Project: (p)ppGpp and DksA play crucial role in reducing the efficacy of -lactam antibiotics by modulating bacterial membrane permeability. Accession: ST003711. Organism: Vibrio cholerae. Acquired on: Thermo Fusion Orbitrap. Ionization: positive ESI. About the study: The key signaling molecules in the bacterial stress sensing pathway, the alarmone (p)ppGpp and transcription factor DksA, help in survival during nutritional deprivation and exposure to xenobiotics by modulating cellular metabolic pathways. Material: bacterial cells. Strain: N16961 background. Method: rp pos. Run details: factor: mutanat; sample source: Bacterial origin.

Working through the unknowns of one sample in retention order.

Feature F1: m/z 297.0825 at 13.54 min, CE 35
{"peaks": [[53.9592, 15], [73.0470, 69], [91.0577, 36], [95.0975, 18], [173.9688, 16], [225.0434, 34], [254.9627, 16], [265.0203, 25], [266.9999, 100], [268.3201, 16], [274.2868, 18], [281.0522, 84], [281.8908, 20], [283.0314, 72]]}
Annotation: Probably not a sample metabolite as such: iron adduct ion, FeC10H25O4S+. The spectrum may be mixed.

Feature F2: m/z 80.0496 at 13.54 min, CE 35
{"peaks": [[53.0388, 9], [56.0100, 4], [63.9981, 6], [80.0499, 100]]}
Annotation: Ion formula C5H6N+; adduct and structure open. A better scan would help confirm this.

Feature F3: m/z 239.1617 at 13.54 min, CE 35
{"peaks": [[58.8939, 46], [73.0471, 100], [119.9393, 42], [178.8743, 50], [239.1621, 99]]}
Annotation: Reads as siloxane background ion. A better scan would help confirm this. The spectrum may be mixed.

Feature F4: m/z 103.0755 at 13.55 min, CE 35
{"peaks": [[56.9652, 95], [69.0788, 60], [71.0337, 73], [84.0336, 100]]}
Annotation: Ion C5H11O2+, likely [M+H]+ of C5H10O2; structure open. Some main peaks are unassigned, so the spectrum may be mixed. The spectrum may be mixed.

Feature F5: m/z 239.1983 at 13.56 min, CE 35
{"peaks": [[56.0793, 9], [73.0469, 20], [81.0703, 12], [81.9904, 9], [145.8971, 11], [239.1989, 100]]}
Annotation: Reads as siloxane background ion. A better scan would help confirm this.

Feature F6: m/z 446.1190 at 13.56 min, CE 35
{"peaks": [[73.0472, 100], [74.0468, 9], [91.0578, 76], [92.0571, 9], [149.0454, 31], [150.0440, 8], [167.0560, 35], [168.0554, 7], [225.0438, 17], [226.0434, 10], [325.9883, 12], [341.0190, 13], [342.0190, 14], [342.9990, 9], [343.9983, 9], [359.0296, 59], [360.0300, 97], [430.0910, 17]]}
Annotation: Reads as siloxane background ion.

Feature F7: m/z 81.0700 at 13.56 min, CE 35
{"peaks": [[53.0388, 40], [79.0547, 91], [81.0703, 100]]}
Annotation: Ion formula C6H9+; adduct and structure open.

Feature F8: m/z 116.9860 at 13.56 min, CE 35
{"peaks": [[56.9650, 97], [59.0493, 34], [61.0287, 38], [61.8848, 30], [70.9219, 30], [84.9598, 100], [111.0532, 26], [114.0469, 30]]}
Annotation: Reads as inorganic or metal-containing ion. A better scan would help confirm this.

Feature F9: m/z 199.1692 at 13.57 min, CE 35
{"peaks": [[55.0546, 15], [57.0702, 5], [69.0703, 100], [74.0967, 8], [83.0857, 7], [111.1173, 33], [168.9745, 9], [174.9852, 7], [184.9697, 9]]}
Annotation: Ion C12H23O2+, likely [M+H]+ of C12H22O2; structure open.
Assigned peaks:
55.0546: C4H7+
57.0702: C4H9+
69.0703: C5H9+
83.0857: C6H11+
111.1173: C8H15+ (C4H8O2 lost)

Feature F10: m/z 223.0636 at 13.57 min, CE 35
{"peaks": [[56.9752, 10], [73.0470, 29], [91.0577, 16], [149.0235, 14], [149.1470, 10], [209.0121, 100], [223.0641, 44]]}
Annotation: Reads as metal adduct ion.

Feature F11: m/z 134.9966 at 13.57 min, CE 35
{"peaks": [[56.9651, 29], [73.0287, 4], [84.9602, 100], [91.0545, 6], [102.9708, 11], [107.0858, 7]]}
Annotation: Reads as inorganic or metal-containing ion. The spectrum may be mixed.

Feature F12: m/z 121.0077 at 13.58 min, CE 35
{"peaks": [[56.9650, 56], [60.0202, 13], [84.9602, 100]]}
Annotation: Probably not a sample metabolite as such: calcium adduct ion, CaC4H5N2+. A better scan would help confirm this. The spectrum may be mixed.

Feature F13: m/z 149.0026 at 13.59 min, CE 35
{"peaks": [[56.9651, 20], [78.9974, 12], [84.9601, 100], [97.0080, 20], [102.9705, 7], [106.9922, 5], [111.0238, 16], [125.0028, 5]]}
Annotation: Probably not a sample metabolite as such: calcium adduct ion, CaC5H5N2O+.

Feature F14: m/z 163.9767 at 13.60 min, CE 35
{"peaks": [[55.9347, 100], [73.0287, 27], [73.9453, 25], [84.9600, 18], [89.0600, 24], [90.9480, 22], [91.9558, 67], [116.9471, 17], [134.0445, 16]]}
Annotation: Reads as inorganic or metal-containing ion.

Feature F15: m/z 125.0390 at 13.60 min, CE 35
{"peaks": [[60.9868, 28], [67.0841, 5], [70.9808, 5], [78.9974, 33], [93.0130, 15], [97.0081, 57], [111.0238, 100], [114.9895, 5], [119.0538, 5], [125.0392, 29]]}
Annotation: Probably not a sample metabolite as such: aluminium adduct ion, AlC2H10O4+.

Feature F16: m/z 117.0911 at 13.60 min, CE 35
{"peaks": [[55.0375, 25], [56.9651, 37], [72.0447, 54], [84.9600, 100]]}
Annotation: Ion C6H13O2+, likely [M+H]+ of C6H12O2; structure open. Some main peaks are unassigned, so the spectrum may be mixed. The spectrum may be mixed.

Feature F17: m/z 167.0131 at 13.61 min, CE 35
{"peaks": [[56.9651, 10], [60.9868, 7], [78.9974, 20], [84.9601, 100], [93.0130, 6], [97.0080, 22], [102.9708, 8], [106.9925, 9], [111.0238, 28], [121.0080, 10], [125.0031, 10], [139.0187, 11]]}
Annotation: Probably not a sample metabolite as such: calcium adduct ion, CaC5H7N2O2+.

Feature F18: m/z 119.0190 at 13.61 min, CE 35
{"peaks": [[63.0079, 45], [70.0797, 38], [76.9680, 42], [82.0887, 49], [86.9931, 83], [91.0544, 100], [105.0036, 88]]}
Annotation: Probably not a sample metabolite as such: magnesium adduct ion, MgC2H7O4+. A better scan would help confirm this.

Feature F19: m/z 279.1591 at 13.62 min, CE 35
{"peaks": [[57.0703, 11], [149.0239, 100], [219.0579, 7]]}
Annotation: [M+H]+ of C16H22O4; probably Dibutyl phthalate, CCCCOC(=O)c1ccccc1C(=O)OCCCC or a near isomer. Class: Benzene and substituted derivatives.
Candidates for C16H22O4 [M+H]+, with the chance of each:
Dibutyl phthalate, CCCCOC(=O)c1ccccc1C(=O)OCCCC 0.82
Diisobutyl phthalate, CC(C)COC(=O)c1ccccc1C(=O)OCC(C)C 0.06
other 0.12
Assigned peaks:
57.0703: C4H9+
149.0239: C8H5O3+

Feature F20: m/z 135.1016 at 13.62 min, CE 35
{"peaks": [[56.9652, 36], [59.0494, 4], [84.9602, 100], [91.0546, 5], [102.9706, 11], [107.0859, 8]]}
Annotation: Tentative composition C6H15O3+. Some main peaks are unassigned, so the spectrum may be mixed. The spectrum may be mixed.

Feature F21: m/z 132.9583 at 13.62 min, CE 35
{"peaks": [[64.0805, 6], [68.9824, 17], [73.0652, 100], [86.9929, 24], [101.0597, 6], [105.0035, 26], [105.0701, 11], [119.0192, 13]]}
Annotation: Not annotated. The spectrum may be mixed.

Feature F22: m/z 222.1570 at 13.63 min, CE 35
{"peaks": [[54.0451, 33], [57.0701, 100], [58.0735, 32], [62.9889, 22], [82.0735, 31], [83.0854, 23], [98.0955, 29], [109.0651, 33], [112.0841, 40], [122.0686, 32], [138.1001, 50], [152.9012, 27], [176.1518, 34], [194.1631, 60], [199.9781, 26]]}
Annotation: Ion formula C14H21O2+; adduct and structure open. What was isolated is the M+1 isotope of that ion.

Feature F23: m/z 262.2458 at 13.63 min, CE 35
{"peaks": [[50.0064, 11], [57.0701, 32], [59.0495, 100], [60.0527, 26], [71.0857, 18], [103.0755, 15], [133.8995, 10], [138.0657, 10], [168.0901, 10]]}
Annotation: Ion C15H33O3+, likely [M+H]+ of C15H32O3; structure open. Class: Organooxygen compounds. What was isolated is the M+1 isotope of that ion.

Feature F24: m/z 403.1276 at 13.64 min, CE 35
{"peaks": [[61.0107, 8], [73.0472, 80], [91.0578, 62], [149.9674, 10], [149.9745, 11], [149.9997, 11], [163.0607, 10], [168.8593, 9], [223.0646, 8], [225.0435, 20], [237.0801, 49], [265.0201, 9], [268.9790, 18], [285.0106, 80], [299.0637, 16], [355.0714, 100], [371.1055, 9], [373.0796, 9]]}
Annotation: Reads as siloxane background ion.

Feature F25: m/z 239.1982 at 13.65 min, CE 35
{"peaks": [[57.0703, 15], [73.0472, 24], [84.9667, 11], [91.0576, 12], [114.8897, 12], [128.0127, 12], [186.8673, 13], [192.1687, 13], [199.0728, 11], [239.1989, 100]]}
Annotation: Reads as siloxane background ion. A better scan would help confirm this.
